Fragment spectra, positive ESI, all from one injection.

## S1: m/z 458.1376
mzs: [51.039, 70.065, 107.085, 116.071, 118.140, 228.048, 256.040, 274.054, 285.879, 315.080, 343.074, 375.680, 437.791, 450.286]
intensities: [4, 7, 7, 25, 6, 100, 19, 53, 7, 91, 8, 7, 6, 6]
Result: Tentative composition C22H24N3O6S+. Class: Carboxylic acids and derivatives. Estimated probability 0.65. RT = 4.2 min.
Fragment ions: 70.065 C4H8N+; 107.085 C8H11+; 116.071 C5H10NO2+; 228.048 C13H10NOS+; 256.040 C11H12O5S+•; 274.054 C14H12NO3S+; 315.080 C16H15N2O3S+; 343.074 C17H15N2O4S+
Possible structures for C22H23N3O6S [M+H]+ (probability): 0.16 O=C(NC(CO)C(=O)N1CCCC1C(=O)O)C1CSC(c2ccc3ccccc3c2O)=N1 (in silico); 0.84 none of these

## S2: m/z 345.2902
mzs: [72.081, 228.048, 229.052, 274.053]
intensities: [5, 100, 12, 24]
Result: Tentative composition C22H37N2O+. Another ion of the same compound would help confirm this. Some main peaks are unassigned, so the spectrum may be mixed. RT = 4.7 min

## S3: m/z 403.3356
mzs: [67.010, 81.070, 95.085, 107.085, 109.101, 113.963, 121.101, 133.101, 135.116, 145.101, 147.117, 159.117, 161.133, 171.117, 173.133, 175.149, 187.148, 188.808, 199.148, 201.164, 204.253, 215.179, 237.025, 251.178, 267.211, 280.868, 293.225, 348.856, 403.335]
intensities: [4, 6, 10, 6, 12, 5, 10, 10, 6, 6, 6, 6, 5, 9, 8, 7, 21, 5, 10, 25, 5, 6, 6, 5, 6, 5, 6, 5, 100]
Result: Tentative composition C30H43+. Estimated probability 0.90. RT = 6.2 min.
Fragment ions: 81.070 C6H9+; 95.085 C7H11+; 107.085 C8H11+; 109.101 C8H13+; 121.101 C9H13+; 133.101 C10H13+; 135.116 C10H15+; 145.101 C11H13+; 147.117 C11H15+; 159.117 C12H15+; 161.133 C12H17+; 171.117 C13H15+; 173.133 C13H17+; 175.149 C13H19+; 187.148 C14H19+; 199.148 C15H19+; 201.164 C15H21+; 267.211 C20H27+; 403.335 C30H43+ precursor

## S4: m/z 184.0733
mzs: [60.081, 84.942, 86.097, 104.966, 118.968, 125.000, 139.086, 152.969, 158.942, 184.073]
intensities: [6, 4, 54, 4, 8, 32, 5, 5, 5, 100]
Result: Composition C5H15NO4P+; not identified further. Estimated probability 1.00. RT = 8.1 min.
Fragment ions: 60.081 C3H10N+; 86.097 C5H12N+ loss of H3PO4; 125.000 C2H6O4P+ loss of C3H9N; 184.073 C5H15NO4P+ precursor
Possible structures for C5H14NO4P [M]+ (probability): 0.46 Phosphocholine, C[N+](C)(C)CCOP(=O)([O-])O; 0.54 none of these

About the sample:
Species: Mus musculus
MS platform: Q Exactive
Time: day -1
Latitude and longitude as deposited: 40.10 N, 107.25 W
Strain: C57BL/6N
Treatment: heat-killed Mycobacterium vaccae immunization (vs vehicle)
Social defeat: SHC
Method: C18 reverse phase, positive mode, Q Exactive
Material: feces
Setting: normal light:dark cycle
Study: ONR Primary - Stool
Keywords: GNPS, stool, sleep, metabolomics
